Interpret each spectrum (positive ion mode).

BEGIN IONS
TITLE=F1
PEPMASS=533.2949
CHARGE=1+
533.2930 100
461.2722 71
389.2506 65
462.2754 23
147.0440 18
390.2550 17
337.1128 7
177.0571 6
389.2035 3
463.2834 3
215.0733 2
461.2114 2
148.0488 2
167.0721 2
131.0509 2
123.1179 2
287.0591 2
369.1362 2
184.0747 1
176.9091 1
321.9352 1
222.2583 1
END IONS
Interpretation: Tentative composition C24H46NaO11+. A better scan would help confirm this. It comes off at 239 s.
Peak assignments: 533.2930 C24H46NaO11+ (precursor); 461.2722 C21H42NaO9+ loss of C3H4O2; 389.2506 C18H38NaO7+; 147.0440 C9H7O2+

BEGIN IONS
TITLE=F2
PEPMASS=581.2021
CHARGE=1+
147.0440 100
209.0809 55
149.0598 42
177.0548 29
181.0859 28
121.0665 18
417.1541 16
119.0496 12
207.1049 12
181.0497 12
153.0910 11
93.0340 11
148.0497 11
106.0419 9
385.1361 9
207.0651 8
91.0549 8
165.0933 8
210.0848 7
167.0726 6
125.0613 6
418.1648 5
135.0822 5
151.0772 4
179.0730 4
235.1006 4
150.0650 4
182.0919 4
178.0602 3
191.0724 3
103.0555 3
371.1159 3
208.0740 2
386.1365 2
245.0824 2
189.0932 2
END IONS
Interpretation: Tentative composition C31H33O11+. It comes off at 245 s.
Peak assignments: 417.1541 C22H25O8+; 209.0809 C11H13O4+; 207.0651 C11H11O4+; 181.0859 C10H13O3+; 181.0497 C9H9O4+; 177.0548 C10H9O3+; 153.0910 C9H13O2+; 149.0598 C9H9O2+; 147.0440 C9H7O2+; 119.0496 C8H7O+; 93.0340 C6H5O+; 91.0549 C7H7+

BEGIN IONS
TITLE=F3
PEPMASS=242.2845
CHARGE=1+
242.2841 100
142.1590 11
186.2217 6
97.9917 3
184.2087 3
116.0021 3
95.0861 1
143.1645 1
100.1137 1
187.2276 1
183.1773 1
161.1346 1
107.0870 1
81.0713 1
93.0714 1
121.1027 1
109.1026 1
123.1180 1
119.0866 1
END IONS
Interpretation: Ion formula C16H36N+; adduct and structure open. Class: Organonitrogen compounds. A better scan would help confirm this. It comes off at 239 s.
Peak assignments: 242.2841 C16H36N+ (precursor); 186.2217 C12H28N+ loss of C4H8; 142.1590 C9H20N+

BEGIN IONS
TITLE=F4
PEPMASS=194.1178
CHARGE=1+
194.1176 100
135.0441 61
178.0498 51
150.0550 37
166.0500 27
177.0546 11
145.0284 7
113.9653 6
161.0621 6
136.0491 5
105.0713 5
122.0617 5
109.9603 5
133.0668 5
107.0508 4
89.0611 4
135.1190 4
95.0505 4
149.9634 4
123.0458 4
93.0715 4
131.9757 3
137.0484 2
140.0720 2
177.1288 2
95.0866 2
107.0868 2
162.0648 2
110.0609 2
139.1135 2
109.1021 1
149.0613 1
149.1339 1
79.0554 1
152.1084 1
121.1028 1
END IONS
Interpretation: Ion formula C11H16NO2+; adduct and structure open. A better scan would help confirm this. It comes off at 238 s.
Peak assignments: 194.1176 C11H16NO2+ (precursor); 150.0550 C8H8NO2+ loss of C3H8; 135.0441 C8H7O2+ loss of C3H9N

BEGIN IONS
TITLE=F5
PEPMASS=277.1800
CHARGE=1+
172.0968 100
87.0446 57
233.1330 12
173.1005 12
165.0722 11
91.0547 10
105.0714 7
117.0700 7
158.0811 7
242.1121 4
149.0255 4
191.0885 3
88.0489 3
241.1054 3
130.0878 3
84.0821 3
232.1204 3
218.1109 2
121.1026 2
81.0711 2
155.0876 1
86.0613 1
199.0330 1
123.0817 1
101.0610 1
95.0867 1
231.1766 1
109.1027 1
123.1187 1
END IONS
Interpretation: Tentative composition C17H25O3+. This spectrum alone may not be enough to confirm it. Some main peaks are unassigned, so the spectrum may be mixed. It comes off at 240 s.

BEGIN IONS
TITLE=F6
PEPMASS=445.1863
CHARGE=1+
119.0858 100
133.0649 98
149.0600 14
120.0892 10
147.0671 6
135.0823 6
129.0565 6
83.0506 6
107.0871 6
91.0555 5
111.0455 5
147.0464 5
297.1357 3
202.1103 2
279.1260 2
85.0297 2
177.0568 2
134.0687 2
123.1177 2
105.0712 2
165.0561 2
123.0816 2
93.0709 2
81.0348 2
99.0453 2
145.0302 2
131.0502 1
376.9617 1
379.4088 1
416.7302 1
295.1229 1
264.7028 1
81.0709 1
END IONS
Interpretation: Ion C24H29O8+, likely [M+H]+ of C24H28O8; structure open. A better scan would help confirm this. It comes off at 243 s.
Peak assignments: 149.0600 C9H9O2+; 133.0649 C9H9O+; 119.0858 C9H11+

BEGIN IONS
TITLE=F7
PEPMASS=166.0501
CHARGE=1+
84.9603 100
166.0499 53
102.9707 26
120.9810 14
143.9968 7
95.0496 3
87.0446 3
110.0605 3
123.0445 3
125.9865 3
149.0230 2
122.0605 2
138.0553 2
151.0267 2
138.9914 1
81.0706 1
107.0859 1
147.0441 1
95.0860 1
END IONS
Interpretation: Likely calcium adduct ion: CaC2H12N3O3+. It comes off at 241 s.

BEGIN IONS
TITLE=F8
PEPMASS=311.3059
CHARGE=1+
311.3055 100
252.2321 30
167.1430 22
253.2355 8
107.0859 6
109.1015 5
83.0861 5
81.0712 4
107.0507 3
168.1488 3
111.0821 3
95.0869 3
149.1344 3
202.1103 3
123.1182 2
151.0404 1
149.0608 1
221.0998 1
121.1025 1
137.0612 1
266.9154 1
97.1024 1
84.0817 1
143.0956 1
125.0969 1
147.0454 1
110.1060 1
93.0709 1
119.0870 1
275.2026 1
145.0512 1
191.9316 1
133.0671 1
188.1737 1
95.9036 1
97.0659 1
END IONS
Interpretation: Tentative composition C19H39N2O+. This spectrum alone may not be enough to confirm it. It comes off at 238 s.
Peak assignments: 311.3055 C19H39N2O+ (precursor); 252.2321 C16H30NO+ loss of C3H9N; 167.1430 C11H19O+; 123.1182 C9H15+; 121.1025 C9H13+; 109.1015 C8H13+; 107.0859 C8H11+; 83.0861 C6H11+
Candidates for C19H38N2O [M+H]+, with the chance of each: [(Z)-octadec-9-enyl]urea, CCCCCCCCC=CCCCCCCCCNC(N)=O (19%); other (81%)

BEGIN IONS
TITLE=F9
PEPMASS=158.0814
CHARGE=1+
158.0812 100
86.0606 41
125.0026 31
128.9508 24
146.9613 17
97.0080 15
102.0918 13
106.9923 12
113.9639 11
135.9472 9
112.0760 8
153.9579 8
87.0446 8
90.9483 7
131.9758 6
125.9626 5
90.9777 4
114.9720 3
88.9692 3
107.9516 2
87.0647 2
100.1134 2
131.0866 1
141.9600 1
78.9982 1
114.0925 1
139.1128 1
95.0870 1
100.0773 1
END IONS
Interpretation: Ion formula C7H12NO3+; adduct and structure open. This ion alone may not settle the call. It comes off at 238 s.

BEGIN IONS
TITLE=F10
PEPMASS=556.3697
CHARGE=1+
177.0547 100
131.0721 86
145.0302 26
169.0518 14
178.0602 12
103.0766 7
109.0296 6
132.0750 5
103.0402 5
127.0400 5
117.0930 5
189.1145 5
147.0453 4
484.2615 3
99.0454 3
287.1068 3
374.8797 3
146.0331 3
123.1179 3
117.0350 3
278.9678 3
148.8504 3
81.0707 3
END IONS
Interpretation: Tentative composition C26H54NO11+. This spectrum alone may not be enough to confirm it. It comes off at 240 s.

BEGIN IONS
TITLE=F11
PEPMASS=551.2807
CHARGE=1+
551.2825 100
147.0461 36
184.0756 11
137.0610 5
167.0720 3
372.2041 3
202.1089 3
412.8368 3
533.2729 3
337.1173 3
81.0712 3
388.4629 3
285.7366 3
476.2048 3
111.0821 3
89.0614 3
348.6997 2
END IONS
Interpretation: Tentative composition C27H44NaO10+. This ion alone may not settle the call. It comes off at 246 s.

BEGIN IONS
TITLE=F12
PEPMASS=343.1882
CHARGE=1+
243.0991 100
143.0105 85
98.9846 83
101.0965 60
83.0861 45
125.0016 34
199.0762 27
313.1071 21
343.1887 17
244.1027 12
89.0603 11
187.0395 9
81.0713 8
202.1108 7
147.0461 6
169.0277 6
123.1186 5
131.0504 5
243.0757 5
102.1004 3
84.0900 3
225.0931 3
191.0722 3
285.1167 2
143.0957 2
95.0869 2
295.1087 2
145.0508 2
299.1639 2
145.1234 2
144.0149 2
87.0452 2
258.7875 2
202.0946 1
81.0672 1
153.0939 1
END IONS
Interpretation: Tentatively bis(2-butoxyethyl) 2-hydroxyethyl phosphate, CCCCOCCOP(=O)(OCCO)OCCOCCCC (C14H31O7P, [M+H]+). Class: Organic phosphoric acids and derivatives. It comes off at 247 s.
Peak assignments: 343.1887 C14H32O7P+ (precursor); 243.0991 C8H20O6P+; 143.0105 C2H8O5P+; 131.0504 C9H7O+; 101.0965 C6H13O+; 98.9846 H4O4P+; 89.0603 C4H9O2+; 83.0861 C6H11+
Candidates for C14H31O7P [M+H]+, with the chance of each: bis(2-butoxyethyl) 2-hydroxyethyl phosphate, CCCCOCCOP(=O)(OCCO)OCCOCCCC (62%); CCCCOCCOCCOP(=O)(O)OCCOCCCC (in silico) (5%); other (33%)

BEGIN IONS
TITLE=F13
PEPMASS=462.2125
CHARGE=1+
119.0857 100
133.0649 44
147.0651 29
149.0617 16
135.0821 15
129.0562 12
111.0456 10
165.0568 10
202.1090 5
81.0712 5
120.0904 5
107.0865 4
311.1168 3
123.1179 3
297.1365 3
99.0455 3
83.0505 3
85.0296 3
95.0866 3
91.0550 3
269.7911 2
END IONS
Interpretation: Tentative composition C24H32NO8+. It comes off at 243 s.
Peak assignments: 147.0651 C6H11O4+; 133.0649 C9H9O+; 119.0857 C9H11+; 107.0865 C8H11+

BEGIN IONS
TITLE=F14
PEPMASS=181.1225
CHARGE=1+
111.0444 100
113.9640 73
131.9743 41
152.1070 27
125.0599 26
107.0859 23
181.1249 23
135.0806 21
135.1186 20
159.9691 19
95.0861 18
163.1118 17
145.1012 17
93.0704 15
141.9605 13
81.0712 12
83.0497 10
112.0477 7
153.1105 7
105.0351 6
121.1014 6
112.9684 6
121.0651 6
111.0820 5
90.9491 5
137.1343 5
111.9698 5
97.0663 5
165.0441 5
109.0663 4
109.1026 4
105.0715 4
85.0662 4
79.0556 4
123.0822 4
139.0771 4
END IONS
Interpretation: Ion C11H17O2+, likely [M+H]+ of C11H16O2; structure open. It comes off at 242 s.
Peak assignments: 181.1249 C11H17O2+ (precursor); 163.1118 C11H15O+ loss of H2O; 145.1012 C11H13+ loss of 2 H2O; 135.0806 C9H11O+ loss of C2H6O; 125.0599 C7H9O2+ loss of C4H8; 121.1014 C9H13+ loss of C2H4O2; 121.0651 C8H9O+ loss of C3H8O; 111.0444 C6H7O2+ loss of C5H10; 107.0859 C8H11+ loss of C3H6O2; 95.0861 C7H11+ loss of C4H6O2; 93.0704 C7H9+ loss of C4H8O2; 83.0497 C5H7O+ loss of C6H10O

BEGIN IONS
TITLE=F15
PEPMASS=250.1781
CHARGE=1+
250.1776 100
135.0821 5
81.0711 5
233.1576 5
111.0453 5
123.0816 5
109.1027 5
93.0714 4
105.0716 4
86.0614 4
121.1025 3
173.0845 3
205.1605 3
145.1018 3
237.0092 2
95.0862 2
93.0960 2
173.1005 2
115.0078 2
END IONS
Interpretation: Ion formula C13H25NNaO2+; adduct and structure open. This ion alone may not settle the call. It comes off at 246 s.

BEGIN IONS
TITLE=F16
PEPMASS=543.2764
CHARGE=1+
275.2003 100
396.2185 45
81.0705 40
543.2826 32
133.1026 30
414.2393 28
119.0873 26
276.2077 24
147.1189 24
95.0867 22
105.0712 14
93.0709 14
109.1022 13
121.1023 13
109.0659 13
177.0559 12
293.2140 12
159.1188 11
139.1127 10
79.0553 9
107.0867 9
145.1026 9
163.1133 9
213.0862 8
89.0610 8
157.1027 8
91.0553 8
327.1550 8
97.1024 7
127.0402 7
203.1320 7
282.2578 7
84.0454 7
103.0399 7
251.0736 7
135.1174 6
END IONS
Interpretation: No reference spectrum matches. No confident formula. Small ions: 139.1127 C9H15O+, 135.1174 C10H15+, 109.1022 C8H13+, 103.0399 C4H7O3+, 93.0709 C7H9+, 84.0454 C4H6NO+, 81.0705 C6H9+. It comes off at 238 s.

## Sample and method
Organism: Zea mays
Acquired on: Q-Exactive
Run details: health: infected; method: Q-Exactive LC-MS/MS
Project: 3D-Maize I
